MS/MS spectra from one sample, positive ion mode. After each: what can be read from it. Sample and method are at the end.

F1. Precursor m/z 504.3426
- 70-100%: 104.1067 [C5H14NO+], 86.0964 [C5H12N+]
- 10-30%: 60.0808 [C3H10N+], 71.0725
- 0-10%: 105.1095, 125.0003, 87.0994, 146.9805, 57.0697 [C4H9+], 98.9827, 56.0497, 57.0337, 72.0782, 59.0725
Identity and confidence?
Likely the lipid LPC O-16:0 (C24H52NO6P, [M+Na]+). RT 167 s.

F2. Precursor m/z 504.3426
- 70-100%: 104.1062 [C5H14NO+], 445.2690 [C21H43NaO6P+ loss of C3H9N]
- 30-70%: 504.3422 [precursor]
- 10-30%: 446.2718, 86.0962 [C5H12N+]
- 0-10%: 447.2750, 87.0974, 184.0731, 105.1099, 168.0770, 488.3544, 153.1632, 419.2261, 367.1490
What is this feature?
A weak lead: LPC O-16:0, C24H52NO6P, [M+Na]+. RT 177 s.

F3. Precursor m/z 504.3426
- 70-100%: 104.1066 [C5H14NO+]
- 10-30%: 86.0964 [C5H12N+], 146.9811 [C2H5NaO4P+], 445.2686 [C21H43NaO6P+ loss of C3H9N], 105.1102
- 0-10%: 184.0719, 60.0809 [C3H10N+], 446.2711, 168.0774, 124.9987, 57.0690, 87.0997, 447.2700, 69.0704
What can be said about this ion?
A weak lead: LPC O-16:0, C24H52NO6P, [M+Na]+. RT 177 s.

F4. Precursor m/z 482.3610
- 70-100%: 104.1064 [C5H14NO+]
- 30-70%: 482.3596 [precursor]
- 0-10%: 124.9982, 86.0965 [C5H12N+], 184.0726 [C5H15NO4P+], 105.1100, 89.0600, 70.0655, 87.1028, 377.7161, 352.3195, 62.0596, 451.2440, 265.0881
What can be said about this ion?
Likely the lipid LPC O-16:0 (C24H52NO6P, [M+H]+). RT 189 s.

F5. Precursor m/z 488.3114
- 70-100%: 55.0549 [C4H7+], 57.0697 [C4H9+]
- 30-70%: 120.9529, 120.9634, 98.0966 [C6H12N+], 152.0110 [C7H4O4+•], 72.0798 [C4H10N+], 124.0867 [C6H10N3+]
- 10-30%: 86.0957 [C5H12N+], 103.0394 [C4H7O3+], 270.9763, 70.0279 [C3H4NO+], 71.0502, 147.0808 [C10H11O+]
Annotation?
C27H42N3O5+; most likely C27H41N3O5 as [M+H]+. No structure assigned. RT 188 s.
Candidates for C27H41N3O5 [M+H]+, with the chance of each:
- 0.48 COC1CN(C)C(=O)c2cc(NC(=O)C3CCOCC3)ccc2OCC(C)N(CC2CC2)CC1C
- 0.52 other

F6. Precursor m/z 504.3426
- 70-100%: 104.1064 [C5H14NO+]
- 30-70%: 86.0963 [C5H12N+], 146.9803
- 10-30%: 445.2684 [C21H43NaO6P+ loss of C3H9N], 60.0807 [C3H10N+]
- 0-10%: 168.0779, 222.9847, 71.0730, 87.0990, 147.9836, 111.0791, 417.2240, 124.9991, 81.0712
Which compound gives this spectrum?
Likely the lipid LPC O-16:0 (C24H52NO6P, [M+Na]+). RT 179 s.

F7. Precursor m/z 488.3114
- 70-100%: 445.2686 [C21H43NaO6P+ loss of C2H5N]
- 30-70%: 488.3106 [precursor]
- 10-30%: 446.2713, 427.2581 [C21H41NaO5P+ loss of C2H7NO]
- 0-10%: 447.2751, 428.2615, 145.9964, 120.9656, 72.0808, 103.0390, 73.0657, 204.1000, 429.2646, 365.2999
Annotation?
A weak lead: LPE O-18:1, C23H48NO6P, [M+Na]+. A better scan would help confirm this. RT 188 s.

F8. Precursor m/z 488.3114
- 70-100%: 120.9661, 445.2688 [C21H43NaO6P+ loss of C2H5N]
- 30-70%: 145.9972 [C2H6NNaO3P+], 55.0544 [C4H7+], 365.3025 [C21H42NaO3+]
- 10-30%: 57.0337 [C3H5O+], 72.0435 [C3H6NO+], 89.0589, 134.1043, 446.2730, 150.0661, 69.0696 [C5H9+], 98.0926, 72.0803 [C4H10N+]
What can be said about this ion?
Best ion formula, uncertain: C23H48NNaO6P+. RT 188 s.

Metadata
Species: Tunicata
MS platform: 6545 Q-TOF LC/MS
Preparation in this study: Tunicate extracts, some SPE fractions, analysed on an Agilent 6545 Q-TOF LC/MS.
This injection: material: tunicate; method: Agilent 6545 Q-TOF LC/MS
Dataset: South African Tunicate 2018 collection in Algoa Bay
